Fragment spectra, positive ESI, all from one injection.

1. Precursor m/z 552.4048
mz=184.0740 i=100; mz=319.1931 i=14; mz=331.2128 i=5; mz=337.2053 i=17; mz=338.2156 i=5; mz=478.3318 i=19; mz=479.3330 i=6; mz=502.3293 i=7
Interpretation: Likely formula C28H58NO7P ([M+H]+, ion C28H59NO7P+). Class: Glycerophospholipids. tR 7.7 min.
Peak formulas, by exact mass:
184.0740 = C5H15NO4P+
338.2156 = C15H33NO5P+
478.3318 = C24H49NO6P+ loss of C4H10O
Chance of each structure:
CCCCCCCCCCCCCCCC(=O)OC(COCCCC)COP(=O)(O)OCC[N+](C)(C)C as [M+H]+ (0.09)
CC(C)CCCCCCCCCCCCCC(C)CC(=O)OCC(O)COP(=O)([O-])OCC[N+](C)(C)C as [M+H]+ (0.08)
CCCCCCCCCCCCCCCC(=O)OCC(COP(=O)([O-])OCC[N+](C)(C)C)OCCCC as [M+H]+ (in silico) (0.04)
none of these (0.79)

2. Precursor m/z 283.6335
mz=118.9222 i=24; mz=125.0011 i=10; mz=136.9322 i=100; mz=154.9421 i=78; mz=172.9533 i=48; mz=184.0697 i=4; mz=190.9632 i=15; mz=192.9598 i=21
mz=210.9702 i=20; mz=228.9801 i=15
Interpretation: Reads as inorganic or metal-containing ion. tR 7.1 min.

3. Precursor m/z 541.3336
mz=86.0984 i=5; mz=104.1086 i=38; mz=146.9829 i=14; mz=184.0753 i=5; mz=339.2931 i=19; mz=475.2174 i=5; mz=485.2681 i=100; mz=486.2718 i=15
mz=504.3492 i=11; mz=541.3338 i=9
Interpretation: Losses from the precursor: C4H8 to 485.2681. Fragments with one fitting formula: 104.1086 C5H14NO+, 86.0984 C5H12N+. Commonly read as 104.1086 (choline), though other structures fit. tR 7.2 min.

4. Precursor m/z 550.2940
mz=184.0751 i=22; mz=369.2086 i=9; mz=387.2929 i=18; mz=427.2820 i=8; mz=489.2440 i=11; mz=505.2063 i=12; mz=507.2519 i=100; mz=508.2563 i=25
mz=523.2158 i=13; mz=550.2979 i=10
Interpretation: Probably LPE 22:5, C27H46NO7P, as [M+Na]+. tR 7.1 min.
Peak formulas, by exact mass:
489.2440 = C25H39NaO6P+ loss of C2H7NO
507.2519 = C25H41NaO7P+ loss of C2H5N
550.2979 = precursor

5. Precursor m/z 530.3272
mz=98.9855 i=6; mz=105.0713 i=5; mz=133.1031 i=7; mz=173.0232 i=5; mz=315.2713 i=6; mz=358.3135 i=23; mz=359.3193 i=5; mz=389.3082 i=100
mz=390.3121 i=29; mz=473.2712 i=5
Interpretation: Probably LPE 22:4, C27H48NO7P, as [M+H]+. tR 7.2 min.
Peak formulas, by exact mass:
98.9855 = H4O4P+
105.0713 = C8H9+
133.1031 = C10H13+
315.2713 = C22H35O+
358.3135 = C24H40NO+ loss of C3H9O6P
389.3082 = C25H41O3+ loss of C2H8NO4P
473.2712 = C24H42O7P+ loss of C3H7N

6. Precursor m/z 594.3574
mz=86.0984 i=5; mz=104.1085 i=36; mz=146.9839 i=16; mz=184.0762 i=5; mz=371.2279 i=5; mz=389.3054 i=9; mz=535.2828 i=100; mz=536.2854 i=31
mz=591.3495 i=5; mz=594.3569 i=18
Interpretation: A weak lead: LPC 22:4, C30H54NO7P, [M+Na]+. tR 7.3 min.
Peak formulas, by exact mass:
86.0984 = C5H12N+
104.1085 = C5H14NO+
535.2828 = C27H45NaO7P+ loss of C3H9N

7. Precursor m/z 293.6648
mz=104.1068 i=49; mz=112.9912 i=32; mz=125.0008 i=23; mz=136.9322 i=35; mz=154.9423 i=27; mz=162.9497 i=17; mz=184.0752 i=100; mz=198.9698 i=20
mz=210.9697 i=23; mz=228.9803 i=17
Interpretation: Not annotated. tR 7.4 min.

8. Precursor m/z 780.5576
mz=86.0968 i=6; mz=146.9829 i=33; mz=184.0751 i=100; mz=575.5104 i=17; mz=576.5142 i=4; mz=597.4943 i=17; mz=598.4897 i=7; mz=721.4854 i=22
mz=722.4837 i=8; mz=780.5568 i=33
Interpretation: Ion formula probably C42H80NNaO8P+. Class: Glycerophospholipids. tR 7.4 min.
Peak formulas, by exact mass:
86.0968 = C5H12N+
146.9829 = C2H5NaO4P+
721.4854 = C39H71NaO8P+ loss of C3H9N
722.4837 = C38H70NNaO8P+ loss of C4H10
780.5568 = precursor

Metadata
Source given for the study: food metagenome
Acquired on: maXis
Material: utaka (fish)
Extract: ethanol
Setting: food
Food type: Fish_NS_as_to_type_raw
Method: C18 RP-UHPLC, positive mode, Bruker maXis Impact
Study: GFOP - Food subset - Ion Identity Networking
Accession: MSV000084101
